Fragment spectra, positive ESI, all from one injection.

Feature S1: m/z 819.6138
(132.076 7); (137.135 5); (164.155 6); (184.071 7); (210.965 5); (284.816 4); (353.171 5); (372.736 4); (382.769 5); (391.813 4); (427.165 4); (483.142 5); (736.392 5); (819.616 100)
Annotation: Tentative composition C44H88N2O9P+. This scan alone may not settle the call. Retention 765 s.

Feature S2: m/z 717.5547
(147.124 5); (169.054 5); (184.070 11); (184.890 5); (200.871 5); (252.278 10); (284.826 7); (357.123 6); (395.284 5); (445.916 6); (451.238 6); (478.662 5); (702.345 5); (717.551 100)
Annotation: Tentative composition C40H79NO7P+. What was isolated is the M+1 isotope of that ion. Retention 759 s.

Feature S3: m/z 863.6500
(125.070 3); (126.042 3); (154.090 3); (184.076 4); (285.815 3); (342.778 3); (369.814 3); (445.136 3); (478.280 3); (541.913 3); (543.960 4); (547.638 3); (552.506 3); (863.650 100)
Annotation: Tentative composition C46H92N2O10P+. Another ion of the same compound would help confirm this. Retention 759 s.

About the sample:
Source: Homo sapiens
Acquired on: maXis
Study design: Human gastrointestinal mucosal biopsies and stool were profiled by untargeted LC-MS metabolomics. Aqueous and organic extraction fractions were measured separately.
Method: aqueous extract, maXis
Material: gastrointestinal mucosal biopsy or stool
Title: Human dataset
Accession: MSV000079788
